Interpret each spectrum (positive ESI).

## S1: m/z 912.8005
81.070 / 151 "C6H9+"; 83.086 / 86 "C6H11+"; 88.112 / 918; 93.070 / 49 "C7H9+"; 95.086 / 182 "C7H11+"; 97.102 / 67 "C7H13+"; 109.101 / 123 "C8H13+"; 121.101 / 70 "C9H13+"; 123.117 / 67 "C9H15+"; 135.116 / 56 "C10H15+"; 239.236 / 51; 263.236 / 50; 265.252 / 73 "C18H33O+"; 339.289 / 46 "C21H39O3+"; 551.503 / 59 "C35H67O4+"; 575.502 / 189 "C37H67O4+"; 577.518 / 1000 "C37H69O4+"; 599.503 / 364 "C39H67O4+"; 601.518 / 793 "C39H69O4+"; 603.534 / 194 "C39H71O4+"
ID: Ion formula probably C58H106NO6+. The spectrum may be mixed. Elutes at 941 s. Energy setting: 25.

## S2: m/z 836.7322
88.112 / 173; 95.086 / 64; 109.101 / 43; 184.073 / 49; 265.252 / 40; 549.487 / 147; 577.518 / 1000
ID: Ion formula probably C51H98NO7+. This spectrum alone may not be enough to confirm it. Elutes at 942 s. Energy setting: 25.

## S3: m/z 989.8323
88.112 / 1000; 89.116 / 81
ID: Ion formula probably C64H110NO6+. What was isolated is the M+1 isotope of that ion. Elutes at 940 s. Energy setting: 25.

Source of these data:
MS platform: Thermo Q Exactive Plus Orbitrap
Run details: method: positive mode, reversed phase C18; run type: pooled QC; material: Liver; chromatography: Reversed phase; ACQUITY UPLC CSH C18 (100 x 2.1mm,1.7um)
Title: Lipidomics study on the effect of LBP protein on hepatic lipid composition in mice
